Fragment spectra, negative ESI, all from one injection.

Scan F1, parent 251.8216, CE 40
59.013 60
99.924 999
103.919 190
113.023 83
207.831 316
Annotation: Likely inorganic or metal-containing ion. Confidence 0.80. The spectrum may be mixed. Observed at 1.0 min.

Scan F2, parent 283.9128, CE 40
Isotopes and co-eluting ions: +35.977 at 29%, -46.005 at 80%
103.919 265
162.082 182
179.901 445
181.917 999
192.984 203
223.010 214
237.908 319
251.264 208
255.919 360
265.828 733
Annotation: Likely inorganic or metal-containing ion. Confidence 0.80. Observed at 1.0 min.

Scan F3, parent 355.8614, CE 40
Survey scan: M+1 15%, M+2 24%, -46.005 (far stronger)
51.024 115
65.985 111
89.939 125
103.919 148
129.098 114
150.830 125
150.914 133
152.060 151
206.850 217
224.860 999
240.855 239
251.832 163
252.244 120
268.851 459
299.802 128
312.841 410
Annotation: Likely inorganic or metal-containing ion. Confidence 0.80. Observed at 1.0 min.

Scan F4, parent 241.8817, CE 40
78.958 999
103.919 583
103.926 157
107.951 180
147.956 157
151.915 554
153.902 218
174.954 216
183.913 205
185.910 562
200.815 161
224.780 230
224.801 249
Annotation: Likely inorganic or metal-containing ion. Confidence 0.80. The spectrum may be mixed. Observed at 1.0 min.

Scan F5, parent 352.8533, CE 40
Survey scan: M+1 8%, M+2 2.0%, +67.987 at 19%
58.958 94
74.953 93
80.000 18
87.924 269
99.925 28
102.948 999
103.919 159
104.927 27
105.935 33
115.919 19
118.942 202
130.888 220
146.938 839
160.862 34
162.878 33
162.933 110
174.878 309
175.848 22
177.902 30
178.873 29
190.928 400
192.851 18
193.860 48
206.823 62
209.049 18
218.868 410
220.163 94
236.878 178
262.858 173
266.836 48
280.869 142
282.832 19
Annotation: Likely inorganic or metal-containing ion. Confidence 0.80. Observed at 1.0 min.

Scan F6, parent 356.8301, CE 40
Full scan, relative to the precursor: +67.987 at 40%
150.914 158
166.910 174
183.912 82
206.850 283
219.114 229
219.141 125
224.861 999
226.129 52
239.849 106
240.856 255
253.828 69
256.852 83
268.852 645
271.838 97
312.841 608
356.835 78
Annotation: Likely inorganic or metal-containing ion. Confidence 0.80. Observed at 1.0 min.

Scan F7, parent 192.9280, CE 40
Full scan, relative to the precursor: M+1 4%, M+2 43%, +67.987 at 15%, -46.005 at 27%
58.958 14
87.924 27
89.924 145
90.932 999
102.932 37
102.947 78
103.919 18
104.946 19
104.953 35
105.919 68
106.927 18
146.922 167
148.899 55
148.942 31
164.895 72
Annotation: Likely inorganic or metal-containing ion. Confidence 0.80. Observed at 1.0 min.

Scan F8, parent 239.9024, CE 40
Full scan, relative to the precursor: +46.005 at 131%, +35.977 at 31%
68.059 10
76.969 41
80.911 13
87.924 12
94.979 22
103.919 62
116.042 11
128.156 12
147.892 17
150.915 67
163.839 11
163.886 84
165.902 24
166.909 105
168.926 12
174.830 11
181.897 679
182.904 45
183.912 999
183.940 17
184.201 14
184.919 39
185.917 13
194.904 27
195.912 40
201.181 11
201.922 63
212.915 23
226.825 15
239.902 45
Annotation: Likely inorganic or metal-containing ion. Confidence 0.80. Observed at 1.0 min.

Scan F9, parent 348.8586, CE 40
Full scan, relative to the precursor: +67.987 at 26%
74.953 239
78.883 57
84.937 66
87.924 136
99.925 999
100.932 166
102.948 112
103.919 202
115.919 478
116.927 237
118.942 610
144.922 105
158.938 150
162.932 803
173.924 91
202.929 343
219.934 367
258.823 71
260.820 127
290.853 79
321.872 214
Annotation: Likely inorganic or metal-containing ion. Confidence 0.80. Observed at 1.0 min.

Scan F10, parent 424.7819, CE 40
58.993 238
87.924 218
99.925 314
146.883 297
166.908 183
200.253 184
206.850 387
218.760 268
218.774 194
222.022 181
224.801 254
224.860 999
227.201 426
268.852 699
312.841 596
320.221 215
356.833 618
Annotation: Likely inorganic or metal-containing ion. Confidence 0.80. The spectrum may be mixed. Observed at 1.0 min.

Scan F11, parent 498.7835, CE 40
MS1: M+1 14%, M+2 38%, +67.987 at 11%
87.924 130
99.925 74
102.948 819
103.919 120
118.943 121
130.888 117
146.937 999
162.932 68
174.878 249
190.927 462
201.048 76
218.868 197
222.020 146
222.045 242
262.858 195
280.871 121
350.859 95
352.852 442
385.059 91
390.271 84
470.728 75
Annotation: Likely inorganic or metal-containing ion. Confidence 0.80. Observed at 1.0 min.

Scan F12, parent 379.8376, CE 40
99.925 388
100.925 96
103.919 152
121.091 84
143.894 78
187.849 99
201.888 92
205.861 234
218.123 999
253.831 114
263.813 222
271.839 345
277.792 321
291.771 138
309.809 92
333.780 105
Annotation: Likely inorganic or metal-containing ion. Confidence 0.65. The spectrum may be mixed. Observed at 1.0 min.

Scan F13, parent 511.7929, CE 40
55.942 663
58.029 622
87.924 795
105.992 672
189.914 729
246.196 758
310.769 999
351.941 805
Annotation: Likely inorganic or metal-containing ion. Confidence 0.65. The spectrum may be mixed. Observed at 1.0 min.

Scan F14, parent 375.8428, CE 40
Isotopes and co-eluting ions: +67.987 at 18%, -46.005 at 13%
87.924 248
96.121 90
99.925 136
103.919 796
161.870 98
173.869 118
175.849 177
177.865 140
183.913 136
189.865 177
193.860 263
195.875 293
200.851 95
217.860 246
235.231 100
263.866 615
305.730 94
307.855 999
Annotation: Likely inorganic or metal-containing ion. Confidence 0.80. Observed at 1.0 min.

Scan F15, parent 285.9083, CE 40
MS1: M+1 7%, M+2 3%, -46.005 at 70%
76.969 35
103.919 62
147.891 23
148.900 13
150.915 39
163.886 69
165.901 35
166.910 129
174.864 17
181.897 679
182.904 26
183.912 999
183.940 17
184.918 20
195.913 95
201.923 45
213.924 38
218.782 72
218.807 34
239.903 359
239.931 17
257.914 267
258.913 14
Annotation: Likely inorganic or metal-containing ion. Confidence 0.80. Observed at 1.0 min.

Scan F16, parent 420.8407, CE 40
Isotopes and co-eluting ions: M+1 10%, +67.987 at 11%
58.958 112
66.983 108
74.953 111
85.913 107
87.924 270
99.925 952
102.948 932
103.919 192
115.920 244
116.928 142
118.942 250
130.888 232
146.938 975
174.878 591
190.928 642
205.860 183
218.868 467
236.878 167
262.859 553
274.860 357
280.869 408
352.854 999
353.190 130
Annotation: Likely inorganic or metal-containing ion. Confidence 0.80. Observed at 1.0 min.

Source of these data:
Source: Edwardsiella tarda
MS platform: Agilent 6470A
Strain: ATCC 15947
Medium: M9 minimal medium
Time: 5 h
Material: Bacterial cells
Treatment: exogenous L-arginine
This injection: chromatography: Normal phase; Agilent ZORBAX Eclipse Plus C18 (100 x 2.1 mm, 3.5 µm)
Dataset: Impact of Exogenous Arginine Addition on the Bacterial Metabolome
